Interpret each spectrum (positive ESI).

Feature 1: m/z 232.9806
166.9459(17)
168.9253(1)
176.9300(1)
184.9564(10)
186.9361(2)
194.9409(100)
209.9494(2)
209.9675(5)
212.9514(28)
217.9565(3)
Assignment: Reads as inorganic or metal-containing ion. RT = 1.8 min

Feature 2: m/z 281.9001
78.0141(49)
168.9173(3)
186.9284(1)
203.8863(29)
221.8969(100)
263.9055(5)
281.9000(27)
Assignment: Reads as inorganic or metal-containing ion. RT = 1.7 min

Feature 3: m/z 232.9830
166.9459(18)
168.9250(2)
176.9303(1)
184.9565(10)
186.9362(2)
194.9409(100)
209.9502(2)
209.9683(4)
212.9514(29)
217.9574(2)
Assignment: Reads as inorganic or metal-containing ion. RT = 1.7 min

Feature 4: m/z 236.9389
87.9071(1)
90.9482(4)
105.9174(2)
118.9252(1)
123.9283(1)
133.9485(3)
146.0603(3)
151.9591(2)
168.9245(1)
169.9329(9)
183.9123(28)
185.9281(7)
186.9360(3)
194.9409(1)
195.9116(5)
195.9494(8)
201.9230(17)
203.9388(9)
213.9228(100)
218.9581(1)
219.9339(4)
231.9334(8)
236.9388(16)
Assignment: Reads as inorganic or metal-containing ion. RT = 1.7 min

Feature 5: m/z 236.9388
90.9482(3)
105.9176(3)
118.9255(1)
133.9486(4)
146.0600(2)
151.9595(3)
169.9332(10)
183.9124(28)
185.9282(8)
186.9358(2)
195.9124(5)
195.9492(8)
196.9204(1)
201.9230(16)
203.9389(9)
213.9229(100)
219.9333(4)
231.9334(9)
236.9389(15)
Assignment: Reads as inorganic or metal-containing ion. RT = 1.6 min

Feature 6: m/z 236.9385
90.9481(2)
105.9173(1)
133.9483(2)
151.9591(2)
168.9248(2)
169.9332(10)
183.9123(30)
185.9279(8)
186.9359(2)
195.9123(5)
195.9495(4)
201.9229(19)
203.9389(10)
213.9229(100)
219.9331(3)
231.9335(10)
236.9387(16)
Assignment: Reads as inorganic or metal-containing ion. RT = 2.0 min

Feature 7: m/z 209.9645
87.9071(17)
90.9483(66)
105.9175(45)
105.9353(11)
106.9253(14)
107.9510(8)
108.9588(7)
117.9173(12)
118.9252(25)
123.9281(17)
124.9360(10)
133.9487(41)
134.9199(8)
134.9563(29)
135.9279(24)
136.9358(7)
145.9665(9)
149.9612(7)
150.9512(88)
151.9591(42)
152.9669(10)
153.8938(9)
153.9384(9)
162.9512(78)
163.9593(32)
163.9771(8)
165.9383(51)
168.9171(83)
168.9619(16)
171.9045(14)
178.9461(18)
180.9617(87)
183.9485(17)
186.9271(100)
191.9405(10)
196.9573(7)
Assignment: Reads as inorganic or metal-containing ion. RT = 1.5 min

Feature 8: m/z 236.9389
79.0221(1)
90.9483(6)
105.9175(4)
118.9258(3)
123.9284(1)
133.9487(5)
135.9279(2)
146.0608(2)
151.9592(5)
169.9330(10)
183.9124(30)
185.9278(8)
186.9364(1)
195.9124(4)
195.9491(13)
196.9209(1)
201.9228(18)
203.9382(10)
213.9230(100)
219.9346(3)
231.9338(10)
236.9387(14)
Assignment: Reads as inorganic or metal-containing ion. RT = 1.6 min

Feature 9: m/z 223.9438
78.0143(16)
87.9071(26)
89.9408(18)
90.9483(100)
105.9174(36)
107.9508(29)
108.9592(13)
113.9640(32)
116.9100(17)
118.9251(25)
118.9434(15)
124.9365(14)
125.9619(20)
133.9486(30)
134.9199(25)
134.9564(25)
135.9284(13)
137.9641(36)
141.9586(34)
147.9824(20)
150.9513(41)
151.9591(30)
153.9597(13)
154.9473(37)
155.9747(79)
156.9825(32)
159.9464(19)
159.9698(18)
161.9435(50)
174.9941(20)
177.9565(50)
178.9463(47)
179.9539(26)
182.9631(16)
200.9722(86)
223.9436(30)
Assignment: Reads as inorganic or metal-containing ion. RT = 1.6 min

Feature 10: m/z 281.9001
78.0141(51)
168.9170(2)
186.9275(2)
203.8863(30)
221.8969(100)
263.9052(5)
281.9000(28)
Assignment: Reads as inorganic or metal-containing ion. RT = 1.7 min

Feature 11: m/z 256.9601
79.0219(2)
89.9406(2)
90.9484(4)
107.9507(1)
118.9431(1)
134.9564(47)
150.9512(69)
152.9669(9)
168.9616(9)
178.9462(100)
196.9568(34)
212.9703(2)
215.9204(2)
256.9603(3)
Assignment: Reads as inorganic or metal-containing ion. RT = 1.5 min

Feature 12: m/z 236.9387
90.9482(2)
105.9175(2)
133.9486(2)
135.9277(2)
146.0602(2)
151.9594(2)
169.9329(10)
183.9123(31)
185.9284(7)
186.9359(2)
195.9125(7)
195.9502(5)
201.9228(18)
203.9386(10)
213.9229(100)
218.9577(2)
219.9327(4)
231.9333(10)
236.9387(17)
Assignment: Reads as inorganic or metal-containing ion. RT = 1.9 min

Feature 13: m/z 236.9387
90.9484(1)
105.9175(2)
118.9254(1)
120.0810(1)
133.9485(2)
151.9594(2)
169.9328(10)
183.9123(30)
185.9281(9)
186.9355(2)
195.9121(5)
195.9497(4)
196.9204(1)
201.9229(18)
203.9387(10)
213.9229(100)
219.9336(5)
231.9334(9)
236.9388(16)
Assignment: Reads as inorganic or metal-containing ion. RT = 2.1 min

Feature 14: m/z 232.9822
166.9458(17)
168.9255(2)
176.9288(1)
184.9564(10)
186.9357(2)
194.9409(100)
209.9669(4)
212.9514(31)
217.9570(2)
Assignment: Reads as inorganic or metal-containing ion. RT = 1.8 min

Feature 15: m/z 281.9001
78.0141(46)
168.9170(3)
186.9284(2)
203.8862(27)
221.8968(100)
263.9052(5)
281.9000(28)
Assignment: Reads as inorganic or metal-containing ion. RT = 1.8 min

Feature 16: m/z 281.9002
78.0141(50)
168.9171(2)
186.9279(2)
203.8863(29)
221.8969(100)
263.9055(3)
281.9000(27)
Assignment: Reads as inorganic or metal-containing ion. RT = 1.6 min

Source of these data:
Instrument: Q Exactive
Dose: 100 uM iron
Run type: standard
Material: siderophore standard mixture
Dataset: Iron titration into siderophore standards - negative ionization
Tags: siderophore, negative ionization mode, iron-binding, metal-binding
